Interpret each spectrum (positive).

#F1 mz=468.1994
337.141 (100, C19H22NaO4+), 119.086 (69, C9H11+), 355.263 (40), 105.070 (24, C8H9+), 338.145 (20), 154.048 (18, C5H9NNaO3+), 89.061 (16), 115.076 (13, C6H11O2+), 311.161 (13, C18H24NaO3+), 380.387 (12), 100.113 (11, C6H14N+), 74.097 (10, C4H12N+), 356.266 (9), 336.157 (8, C19H23NNaO3+), 227.083 (8), 239.106 (7), 451.462 (7), 81.071 (7, C6H9+), 72.082 (6, C4H10N+), 211.112 (4, C15H15O+), 415.322 (4), 71.086 (4, C5H11+)
Result: Ion C24H31NNaO7+, likely [M+Na]+ of C24H31NO7; structure open. A better scan would help confirm this. Estimated probability 0.81. tR 13.2 min.

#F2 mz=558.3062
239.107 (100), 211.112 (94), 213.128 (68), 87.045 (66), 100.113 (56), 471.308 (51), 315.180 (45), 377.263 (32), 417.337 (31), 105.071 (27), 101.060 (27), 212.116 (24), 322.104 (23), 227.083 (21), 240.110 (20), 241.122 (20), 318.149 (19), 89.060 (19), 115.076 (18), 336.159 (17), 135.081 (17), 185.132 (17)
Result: By mass alone: 135.081 C9H11O+, 105.071 C8H9+, 101.060 C5H9O2+, 100.113 C6H14N+, 89.060 C4H9O2+, 87.045 C4H7O2+. Commonly read as 89.060 (polyethylene glycol unit), though other structures fit. No confident formula. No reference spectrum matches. tR 13.2 min.

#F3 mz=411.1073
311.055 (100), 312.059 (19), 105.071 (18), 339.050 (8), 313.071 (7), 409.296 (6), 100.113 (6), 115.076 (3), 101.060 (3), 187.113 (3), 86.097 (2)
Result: By mass alone: 105.071 C8H9+, 100.113 C6H14N+. Tentative formulas, best first: C20H19ClF3N2O2+ 0.42; C19H19F3N2O3P+ 0.21. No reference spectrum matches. tR 13.2 min.

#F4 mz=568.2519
568.250 (100, precursor), 355.263 (58), 86.061 (26, C4H8NO+), 89.061 (17, C4H9O2+), 356.267 (17), 427.322 (14), 121.065 (11, C8H9O+), 566.308 (10), 337.253 (9), 227.084 (9), 71.087 (8, C5H11+), 101.060 (8, C5H9O2+), 424.209 (8), 105.071 (8, C8H9+), 85.102 (8, C6H13+), 57.071 (7, C4H9+), 260.125 (5), 357.275 (5), 133.086 (5, C6H13O3+), 173.096 (5, C12H13O+), 404.168 (5, C19H27NNaO7+), 319.241 (5)
Result: Ion formula probably C29H39NNaO9+. Another ion of the same compound would help confirm this. Estimated probability 0.55. tR 13.2 min.

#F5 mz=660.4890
89.061 (100, C4H9O2+), 133.086 (42, C6H13O3+), 85.102 (26, C6H13+), 71.087 (23, C5H11+), 134.097 (19), 57.071 (17, C4H9+), 73.066 (14, C4H9O+), 177.113 (11, C8H17O4+), 117.092 (9, C6H13O2+), 87.045 (9, C4H7O2+), 115.076 (7, C6H11O2+), 134.118 (6), 100.113 (6), 574.346 (6), 135.101 (5), 59.050 (5, C3H7O+), 246.149 (3), 90.064 (3), 83.086 (3), 131.071 (2), 73.029 (2)
Result: Tentatively CCCCCCCCCCOCCOCCOCCOCCOCCOCCOCCOCCOCCOCCOCCO or a related isomer (C32H66O12, [M+NH4]+). Estimated probability 0.59. tR 13.2 min.
Candidates for C32H66O12 [M+NH4]+, with the chance of each: CCCCCCCCCCOCCOCCOCCOCCOCCOCCOCCOCCOCCOCCOCCO (0.59) | something else (0.41)

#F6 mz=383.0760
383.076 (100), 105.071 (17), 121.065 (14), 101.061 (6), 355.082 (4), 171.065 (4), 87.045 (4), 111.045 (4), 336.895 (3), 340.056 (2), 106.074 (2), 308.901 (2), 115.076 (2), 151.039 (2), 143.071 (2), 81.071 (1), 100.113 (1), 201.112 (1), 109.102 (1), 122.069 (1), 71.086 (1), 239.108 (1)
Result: Neutral losses: CO to 355.082. By mass alone: 111.045 C6H7O2+, 109.102 C8H13+, 105.071 C8H9+, 101.061 C5H9O2+, 100.113 C6H14N+, 87.045 C4H7O2+, 81.071 C6H9+, 71.086 C5H11+. No confident formula. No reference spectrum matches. tR 13.2 min.

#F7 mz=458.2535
213.128 (100, C15H17O+), 241.123 (89, C16H17O2+), 89.061 (50), 73.029 (44, C3H5O2+), 100.113 (41, C6H14N+), 239.107 (39, C16H15O2+), 133.087 (37), 419.111 (36), 105.071 (32, C8H9+), 101.060 (30, C5H9O2+), 185.133 (30, C14H17+), 273.149 (28, C17H21O3+), 184.098 (27, C9H14NO3+), 308.166 (24, C20H22NO2+), 157.102 (23, C12H13+), 173.133 (22, C13H17+), 115.076 (22, C6H11O2+), 95.086 (22, C7H11+), 214.131 (22), 127.076 (22, C7H11O2+), 240.110 (20), 109.102 (19, C8H13+)
Result: Ion formula probably C26H36NO6+. Estimated probability 0.65. tR 13.3 min.

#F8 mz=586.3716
526.350 (100, C30H49NNaO5+ (loss of C2H4O2)), 586.371 (97, precursor), 527.354 (37), 121.065 (9, C8H9O+), 454.292 (6), 528.357 (5), 105.070 (2)
Result: Ion formula probably C32H53NNaO7+. Estimated probability 0.61. tR 13.3 min.

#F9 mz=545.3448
545.345 (100, precursor), 485.324 (75, C28H46NaO5+ (loss of C2H4O2)), 468.347 (28, C27H48O6+•), 528.368 (24), 486.325 (24), 115.076 (15, C6H11O2+), 300.108 (14), 186.040 (11), 339.268 (10), 543.325 (8), 168.029 (7), 414.301 (7), 321.258 (7), 396.290 (6), 529.370 (6), 469.351 (6), 169.047 (6, C6H10NaO4+), 157.050 (5, C7H9O4+), 130.014 (5), 397.269 (5), 213.128 (5, C15H17O+), 336.159 (5)
Result: Ion C30H50NaO7+, likely [M+Na]+ of C30H50O7; structure open. Estimated probability 0.83. tR 13.3 min.

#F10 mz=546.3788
485.324 (100), 468.347 (51, C30H46NO3+ (loss of C2H6O3)), 528.368 (47, C32H50NO5+ (loss of H2O)), 486.325 (37), 115.076 (31, C6H11O2+), 300.108 (23), 469.351 (20), 339.268 (19, C24H35O+), 186.040 (18, C7H8NO5+), 529.372 (18), 321.258 (16, C24H33+), 414.301 (14, C26H40NO3+), 396.290 (13, C26H38NO2+), 168.029 (12, C7H6NO4+), 130.087 (11, C6H12NO2+), 130.014 (9, C4H4NO4+), 157.050 (8, C7H9O4+), 213.128 (7, C15H17O+), 112.040 (7, C5H6NO2+), 114.056 (7, C5H8NO2+), 295.242 (7, C22H31+), 487.322 (6)
Result: Ion formula probably C32H52NO6+. Estimated probability 0.74. tR 13.3 min.

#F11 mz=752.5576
89.061 (100), 133.086 (52), 57.071 (38, C4H9+), 233.190 (29, C16H25O+), 277.216 (27), 87.045 (22, C4H7O2+), 121.065 (16, C8H9O+), 164.008 (16, C2H8NNaO4P+), 120.967 (15), 95.086 (13, C7H11+), 81.071 (12, C6H9+), 177.113 (11), 67.055 (11, C5H7+), 147.080 (11, C10H11O+), 165.091 (10, C10H13O2+), 93.071 (9, C7H9+), 69.071 (8, C5H9+), 389.305 (8), 307.300 (7), 121.102 (7, C9H13+), 91.055 (7, C7H7+), 83.086 (7, C6H11+)
Result: Likely the lipid PE O-36:2 (C41H80NO7P, [M+Na]+). Another ion of the same compound would help confirm this. Estimated probability 0.79. tR 13.3 min.

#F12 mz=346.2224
129.055 (100, C6H9O3+), 71.087 (87, C5H11+), 111.045 (53, C6H7O2+), 89.060 (21, C4H9O2+), 105.070 (14, C8H9+), 165.092 (13, C10H13O2+), 213.111 (12), 83.050 (12, C5H7O+), 133.086 (11, C6H13O3+), 101.060 (10, C5H9O2+), 57.071 (10, C4H9+), 113.060 (8, C6H9O2+), 130.058 (8), 60.045 (8), 85.065 (7, C5H9O+), 99.045 (7, C5H7O2+), 115.076 (6, C6H11O2+), 88.076 (6), 299.164 (5), 307.188 (5), 69.071 (5, C5H9+), 67.055 (5, C5H7+)
Result: Ion C17H32NO6+, likely [M+NH4]+ of C17H28O6; structure open. Estimated probability 0.88. tR 13.3 min.

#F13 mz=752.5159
89.061 (100, C4H9O2+), 133.086 (50, C6H13O3+), 57.071 (36, C4H9+), 277.217 (33, C18H29O2+), 233.190 (28, C16H25O+), 87.045 (20, C4H7O2+), 120.967 (17), 164.009 (15), 121.065 (14, C8H9O+), 177.113 (13, C8H17O4+), 147.081 (11, C10H11O+), 165.091 (11, C10H13O2+), 81.071 (10, C6H9+), 95.086 (10, C7H11+), 67.055 (8, C5H7+), 121.102 (7, C9H13+), 278.221 (7), 93.071 (6, C7H9+), 69.071 (6, C5H9+), 131.070 (6, C6H11O3+), 79.055 (6, C6H7+), 307.300 (6, C21H39O+)
Result: Likely CC(C)(C)CC(C)(C)c1ccc(OCCOCCOCCOCCOCCOCCOCCOCCOCCOCCOCCOCCO)cc1 (C38H70O13, [M+NH4]+). Likely class: Benzene and substituted derivatives. Estimated probability 0.72. tR 13.3 min.
Candidates for C38H70O13 [M+NH4]+, with the chance of each: CC(C)(C)CC(C)(C)c1ccc(OCCOCCOCCOCCOCCOCCOCCOCCOCCOCCOCCOCCO)cc1 (0.72) | CCCCCCCCc1ccc(OCCOCCOCCOCCOCCOCCOCCOCCOCCOCCOCCOCCO)cc1 (0.04) | something else (0.24)

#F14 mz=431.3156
89.061 (100), 133.086 (76), 339.268 (50, C24H35O+ (loss of C3H8O3)), 321.258 (43, C24H33+), 431.318 (35, precursor), 311.297 (34, C20H39O2+), 98.985 (32), 105.071 (23, C8H9+), 95.086 (22, C7H11+), 109.102 (19, C8H13+), 100.113 (19), 101.061 (19, C5H9O2+), 119.086 (18, C9H11+), 340.270 (16), 161.133 (16, C12H17+), 87.045 (15, C4H7O2+), 127.076 (14, C7H11O2+), 149.133 (14, C11H17+), 312.300 (14), 215.179 (14, C16H23+), 241.122 (14), 159.117 (14, C12H15+)
Result: Ion formula probably C27H43O4+. Estimated probability 0.79. tR 13.4 min.

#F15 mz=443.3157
339.268 (100, C24H35O+), 321.258 (66, C24H33+), 105.071 (50, C8H9+), 417.311 (44), 425.343 (41), 443.318 (35, precursor), 215.180 (30, C16H23+), 101.060 (28, C5H9O2+), 89.061 (27), 95.087 (26, C7H11+), 88.077 (26), 100.113 (25), 211.148 (24, C16H19+), 263.176 (24), 235.181 (23), 135.117 (23, C10H15+), 109.102 (23, C8H13+), 229.159 (23, C16H21O+), 340.271 (22), 147.117 (22, C11H15+), 81.071 (22, C6H9+), 161.133 (22, C12H17+)
Result: Tentatively CCOC(=O)COC(=O)CCC(C)C1CCC2C3CCC4CC(O)CCC4(C)C3CC(O)C12C or a related isomer (C28H46O6, [M+H-2H2O]+). Likely class: Steroids and steroid derivatives. Estimated probability 0.50. tR 13.4 min.
Candidates for C28H46O6 [M+H-2H2O]+, with the chance of each: CCOC(=O)COC(=O)CCC(C)C1CCC2C3CCC4CC(O)CCC4(C)C3CC(O)C12C (0.29) | something else (0.71)

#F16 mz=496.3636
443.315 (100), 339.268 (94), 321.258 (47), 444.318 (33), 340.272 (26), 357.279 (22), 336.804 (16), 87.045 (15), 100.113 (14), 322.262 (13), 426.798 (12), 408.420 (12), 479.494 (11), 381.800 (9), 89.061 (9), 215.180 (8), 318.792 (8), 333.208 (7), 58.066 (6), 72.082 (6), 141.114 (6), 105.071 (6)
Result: Tentatively CCOC(=O)COC(=O)CCC(C)C1CCC2C3CCC4CC(O)CCC4(C)C3CC(O)C12C or a related isomer (C28H46O6, [M+NH4]+). Much of the strong signal is not assigned to this ion. tR 13.4 min.

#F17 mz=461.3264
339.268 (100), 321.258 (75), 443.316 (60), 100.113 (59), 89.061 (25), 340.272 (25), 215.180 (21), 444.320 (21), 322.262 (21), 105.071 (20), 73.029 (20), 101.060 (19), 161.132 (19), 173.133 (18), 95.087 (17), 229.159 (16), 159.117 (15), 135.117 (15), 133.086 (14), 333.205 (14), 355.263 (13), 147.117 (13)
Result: Neutral losses: H2O to 443.316. By mass alone: 173.133 C13H17+, 161.132 C12H17+, 159.117 C12H15+, 147.117 C11H15+, 135.117 C10H15+, 105.071 C8H9+, 101.060 C5H9O2+, 100.113 C6H14N+, 95.087 C7H11+, 89.061 C4H9O2+, 73.029 C3H5O2+. Commonly read as 89.061 (polyethylene glycol unit), though other structures fit. No confident formula. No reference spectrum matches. tR 13.4 min.

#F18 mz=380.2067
105.071 (100, C8H9+), 129.055 (31, C6H9O3+), 111.045 (17, C6H7O2+), 106.074 (8), 121.065 (8, C8H9O+), 115.076 (5, C6H11O2+), 87.045 (5, C4H7O2+), 213.112 (5, C11H17O4+), 119.086 (5, C9H11+), 378.266 (3), 143.107 (3), 89.060 (3), 57.071 (3), 83.050 (2), 101.060 (2)
Result: Ion C20H30NO6+, likely [M+NH4]+ of C20H26O6; structure open. Estimated probability 0.86. tR 13.4 min.

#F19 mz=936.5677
105.071 (100, C8H9+), 89.061 (59, C4H9O2+), 225.128 (33, C16H17O+), 133.086 (25, C6H13O3+), 87.045 (15, C4H7O2+), 131.086 (6, C10H11+), 147.081 (6, C10H11O+), 106.074 (5), 121.065 (4, C8H9O+), 135.081 (4), 589.636 (3), 149.096 (3), 596.906 (3), 678.221 (3), 364.811 (3), 293.689 (3), 373.222 (3), 86.958 (3), 73.066 (3), 78.959 (3), 86.952 (2), 278.843 (2)
Result: Ion formula probably C50H82NO15+. Estimated probability 0.53. tR 13.4 min.

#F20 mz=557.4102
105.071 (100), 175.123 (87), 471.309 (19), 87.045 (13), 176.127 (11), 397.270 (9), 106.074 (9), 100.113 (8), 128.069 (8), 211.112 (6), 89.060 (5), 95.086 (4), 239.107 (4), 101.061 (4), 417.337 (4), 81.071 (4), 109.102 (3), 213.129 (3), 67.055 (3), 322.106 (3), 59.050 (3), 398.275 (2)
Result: By mass alone: 105.071 C8H9+, 100.113 C6H14N+, 87.045 C4H7O2+. No confident formula. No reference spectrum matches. tR 13.4 min.

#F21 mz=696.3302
167.026 (100, C9H8ClO+), 227.083 (56, C12H16ClO2+), 209.117 (55, C12H17O3+), 185.037 (49, C9H10ClO2+), 135.081 (30, C9H11O+), 189.091 (20, C12H13O2+), 169.023 (18), 173.096 (17, C12H13O+), 229.080 (14), 168.029 (9), 161.096 (9, C11H13O+), 187.034 (9), 131.050 (8, C9H7O+), 228.087 (7), 325.180 (6), 210.121 (5), 119.049 (5, C8H7O+), 307.169 (5), 191.107 (5, C12H15O2+), 186.040 (4), 337.252 (4), 134.118 (4)
Result: Ion C39H51ClNO8+, likely [M+NH4]+ of C39H47ClO8; structure open. Estimated probability 0.85. tR 13.4 min.
Candidates for C39H47ClO8 [M+NH4]+, with the chance of each: CC(C)(c1ccc(OCC(O)CO)cc1)c1ccc(OCC(O)COc2ccc(C(C)(C)c3ccc(OCC(O)CCl)cc3)cc2)cc1 (in silico) (0.21) | something else (0.79)

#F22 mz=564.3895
337.253 (100), 132.102 (70, C6H14NO2+), 468.347 (63, C30H46NO3+ (loss of C2H8O4)), 319.242 (46), 76.040 (40, C2H6NO2+), 209.133 (26, C16H17+), 89.061 (26), 338.256 (25), 282.279 (23, C18H36NO+), 227.143 (23, C16H19O+), 469.350 (21), 310.310 (20, C20H40NO+), 213.164 (17, C16H21+), 214.145 (17, C11H20NO3+), 115.076 (13, C6H11O2+), 339.267 (12), 105.071 (11, C8H9+), 133.087 (11), 100.113 (11, C6H14N+), 320.247 (11), 227.178 (11), 127.076 (10, C7H11O2+)
Result: Ion C32H54NO7+, likely [M+H]+ of C32H53NO7; structure open. Likely class: Steroids and steroid derivatives. Estimated probability 0.94. tR 13.4 min.

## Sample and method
Organism: Fusarium fujikuroi
Mass spectrometer: Q Exactive
Medium: low-nitrogen ICI medium (6 mM NH4NO3)
Treatment: unconditioned medium control
Material: culture extract
Study: Fusarium
